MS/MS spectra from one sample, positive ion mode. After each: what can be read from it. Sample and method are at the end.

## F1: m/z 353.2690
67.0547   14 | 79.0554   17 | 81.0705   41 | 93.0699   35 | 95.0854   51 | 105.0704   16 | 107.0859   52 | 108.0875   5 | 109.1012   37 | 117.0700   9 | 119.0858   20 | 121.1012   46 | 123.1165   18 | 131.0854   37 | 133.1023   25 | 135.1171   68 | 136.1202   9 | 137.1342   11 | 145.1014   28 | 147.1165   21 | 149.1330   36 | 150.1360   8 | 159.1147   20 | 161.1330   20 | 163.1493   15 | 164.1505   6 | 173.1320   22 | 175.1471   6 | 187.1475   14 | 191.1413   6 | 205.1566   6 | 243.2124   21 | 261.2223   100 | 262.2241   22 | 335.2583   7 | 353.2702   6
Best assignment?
Peaks explained: 261.2223 C18H29O+, 135.1171 C10H15+, 107.0859 C8H11+. Tentatively the lipid MG 18:3 (C21H36O4, [M+H]+). Retention time: 6.5 min.

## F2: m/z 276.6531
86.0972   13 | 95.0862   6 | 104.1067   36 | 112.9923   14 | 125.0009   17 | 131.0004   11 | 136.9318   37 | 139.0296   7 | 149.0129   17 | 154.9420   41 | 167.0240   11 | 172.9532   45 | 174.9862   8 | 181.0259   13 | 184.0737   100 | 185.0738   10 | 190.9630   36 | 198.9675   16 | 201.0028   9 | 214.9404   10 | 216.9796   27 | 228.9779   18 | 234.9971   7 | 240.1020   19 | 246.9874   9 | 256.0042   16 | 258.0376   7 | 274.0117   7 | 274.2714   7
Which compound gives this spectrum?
Not annotated. Retention time: 6.5 min.

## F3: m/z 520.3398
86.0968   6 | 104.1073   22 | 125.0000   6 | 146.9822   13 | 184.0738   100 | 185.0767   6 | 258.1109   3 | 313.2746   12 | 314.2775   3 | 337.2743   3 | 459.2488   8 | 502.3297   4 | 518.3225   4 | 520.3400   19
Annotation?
Peaks explained: 184.0738 C5H15NO4P+, 104.1073 C5H14NO+. Tentatively the lipid LPC 18:2 (C26H50NO7P, [M+H]+). Retention time: 6.5 min.

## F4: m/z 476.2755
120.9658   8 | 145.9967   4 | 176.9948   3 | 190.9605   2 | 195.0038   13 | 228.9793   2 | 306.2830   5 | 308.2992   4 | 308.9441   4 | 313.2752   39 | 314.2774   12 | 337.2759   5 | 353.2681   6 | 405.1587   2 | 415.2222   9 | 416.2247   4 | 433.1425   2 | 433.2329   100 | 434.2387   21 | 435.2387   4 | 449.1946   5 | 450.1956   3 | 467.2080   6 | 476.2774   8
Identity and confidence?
Tentatively the lipid LPE 16:0 (C21H44NO7P, [M+Na]+). This scan alone may not settle the call. Retention time: 6.6 min.

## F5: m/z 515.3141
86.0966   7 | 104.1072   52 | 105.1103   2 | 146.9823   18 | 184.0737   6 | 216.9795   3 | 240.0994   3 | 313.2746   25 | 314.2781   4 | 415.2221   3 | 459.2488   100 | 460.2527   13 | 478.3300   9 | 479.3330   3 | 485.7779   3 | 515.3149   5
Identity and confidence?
By mass alone: 104.1072 C5H14NO+, 86.0966 C5H12N+. Retention time: 6.6 min.

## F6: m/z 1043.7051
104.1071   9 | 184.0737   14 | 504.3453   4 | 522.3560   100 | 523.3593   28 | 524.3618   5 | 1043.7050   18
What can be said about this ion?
Peaks explained: 184.0737 C5H15NO4P+, 104.1071 C5H14NO+. Composition C52H105N2O14P2+; not identified further. Some main peaks are unassigned, so the spectrum may be mixed. Retention time: 6.8 min.

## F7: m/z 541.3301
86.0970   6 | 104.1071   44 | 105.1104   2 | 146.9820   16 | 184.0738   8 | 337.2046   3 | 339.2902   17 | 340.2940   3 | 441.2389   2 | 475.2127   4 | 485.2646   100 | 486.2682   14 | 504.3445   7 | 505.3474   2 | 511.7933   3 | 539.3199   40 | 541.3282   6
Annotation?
By mass alone: 104.1071 C5H14NO+, 86.0970 C5H12N+. Retention time: 6.8 min.

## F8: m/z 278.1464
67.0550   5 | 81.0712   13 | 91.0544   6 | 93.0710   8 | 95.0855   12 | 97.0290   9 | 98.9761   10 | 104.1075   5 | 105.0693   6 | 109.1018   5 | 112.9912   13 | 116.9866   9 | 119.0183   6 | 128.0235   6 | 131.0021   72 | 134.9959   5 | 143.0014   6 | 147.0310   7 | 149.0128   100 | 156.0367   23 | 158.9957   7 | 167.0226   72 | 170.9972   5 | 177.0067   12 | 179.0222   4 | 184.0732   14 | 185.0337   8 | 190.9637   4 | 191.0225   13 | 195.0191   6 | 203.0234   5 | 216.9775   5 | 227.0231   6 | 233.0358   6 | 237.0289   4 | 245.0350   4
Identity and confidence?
By mass alone: 105.0693 C8H9+, 104.1075 C5H14NO+, 97.0290 C5H5O2+, 95.0855 C7H11+, 91.0544 C7H7+, 67.0550 C5H7+. Retention time: 6.8 min.

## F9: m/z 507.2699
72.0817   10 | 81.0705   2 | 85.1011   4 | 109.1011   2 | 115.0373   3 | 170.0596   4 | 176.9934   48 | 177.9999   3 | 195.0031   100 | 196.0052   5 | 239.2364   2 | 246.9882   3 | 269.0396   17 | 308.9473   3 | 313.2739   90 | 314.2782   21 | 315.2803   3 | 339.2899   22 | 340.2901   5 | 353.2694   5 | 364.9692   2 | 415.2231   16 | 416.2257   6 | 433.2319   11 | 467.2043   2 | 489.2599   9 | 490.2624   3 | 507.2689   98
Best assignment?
Assigned ions: 313.2739 C19H37O3+, 195.0031 C3H9NaO6P+. Probably LPG 16:0, C22H45O9P, as [M+Na]+. Retention time: 6.9 min.

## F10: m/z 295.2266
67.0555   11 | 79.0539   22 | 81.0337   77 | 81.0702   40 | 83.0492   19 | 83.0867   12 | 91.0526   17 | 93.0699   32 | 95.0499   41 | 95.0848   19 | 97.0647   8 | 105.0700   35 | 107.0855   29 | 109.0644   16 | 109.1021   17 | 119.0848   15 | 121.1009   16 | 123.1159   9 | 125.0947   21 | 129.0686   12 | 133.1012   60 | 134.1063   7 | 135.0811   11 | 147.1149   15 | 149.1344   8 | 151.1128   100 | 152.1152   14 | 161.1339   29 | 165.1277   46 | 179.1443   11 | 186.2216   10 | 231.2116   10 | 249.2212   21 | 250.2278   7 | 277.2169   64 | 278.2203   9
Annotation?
Fragments: 277.2169 C18H29O2+, 151.1128 C10H15O+, 133.1012 C10H13+, 81.0337 C5H5O+. Probably FA 18:3;O, C18H30O3, as [M+H]+. Retention time: 7.0 min.

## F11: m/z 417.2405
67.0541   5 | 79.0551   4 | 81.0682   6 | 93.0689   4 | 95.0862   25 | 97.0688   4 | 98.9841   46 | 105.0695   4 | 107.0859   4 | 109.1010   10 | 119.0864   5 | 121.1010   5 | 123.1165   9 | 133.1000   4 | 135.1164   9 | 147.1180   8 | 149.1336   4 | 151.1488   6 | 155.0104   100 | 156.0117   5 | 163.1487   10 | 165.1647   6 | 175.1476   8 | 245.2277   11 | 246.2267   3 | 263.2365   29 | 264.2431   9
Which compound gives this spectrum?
Fragments: 263.2365 C18H31O+, 155.0104 C3H8O5P+, 98.9841 H4O4P+, 95.0862 C7H11+. Best ion formula, uncertain: C21H38O6P+. Retention time: 7.2 min.
Structure candidates for C21H37O6P [M+H]+, most likely first: 0.43 CPA(18:2(9Z,12Z)/0:0), CCCCCC=CCC=CCCCCCCCC(=O)OCC1COP(=O)(O)O1; 0.57 not listed

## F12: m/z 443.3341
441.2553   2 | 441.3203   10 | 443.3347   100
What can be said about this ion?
Best ion formula, uncertain: C23H48NaO6+. Another ion of the same compound would help confirm this. Retention time: 7.5 min.

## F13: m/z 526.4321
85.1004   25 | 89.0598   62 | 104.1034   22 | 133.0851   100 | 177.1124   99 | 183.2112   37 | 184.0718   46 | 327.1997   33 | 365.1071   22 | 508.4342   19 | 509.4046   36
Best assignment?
Mass differences fit NH3 to 509.4046. By mass alone: 89.0598 C4H9O2+. Retention time: 7.6 min.

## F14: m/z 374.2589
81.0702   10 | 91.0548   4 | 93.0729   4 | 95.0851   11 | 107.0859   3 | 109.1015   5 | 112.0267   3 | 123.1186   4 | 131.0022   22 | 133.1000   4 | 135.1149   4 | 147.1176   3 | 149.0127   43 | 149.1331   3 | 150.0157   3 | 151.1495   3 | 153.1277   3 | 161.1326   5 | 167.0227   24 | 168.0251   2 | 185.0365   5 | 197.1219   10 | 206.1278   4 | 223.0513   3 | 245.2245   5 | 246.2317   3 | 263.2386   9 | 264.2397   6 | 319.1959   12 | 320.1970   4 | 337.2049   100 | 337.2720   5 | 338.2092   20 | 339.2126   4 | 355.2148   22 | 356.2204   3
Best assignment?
By mass alone: 161.1326 C12H17+, 95.0851 C7H11+, 81.0702 C6H9+. Retention time: 7.7 min.

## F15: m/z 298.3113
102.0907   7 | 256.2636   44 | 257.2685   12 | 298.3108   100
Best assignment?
Peaks explained: 256.2636 C16H34NO+, 102.0907 C5H12NO+. C19H40NO+; most likely C19H39NO as [M+H]+. No structure assigned. Class: Fatty Acyls. Retention time: 8.8 min.
Structure candidates for C19H39NO [M+H]+, most likely first: 0.15 Hexadecanoic acid propylamide, CCCCCCCCCCCCCCCC(=O)NCCC; 0.09 Palmitoylisopropylamide, CCCCCCCCCCCCCCCC(=O)NC(C)C; 0.76 not listed

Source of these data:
Source given for the study: food metagenome
Acquired on: maXis
Preparation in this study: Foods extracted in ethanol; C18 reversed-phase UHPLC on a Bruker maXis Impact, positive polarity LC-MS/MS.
Material: food
Extract: ethanol
Method: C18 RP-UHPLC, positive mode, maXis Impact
Dose: 1x dilution
Project: FOOD Project - Plate 1
Accession: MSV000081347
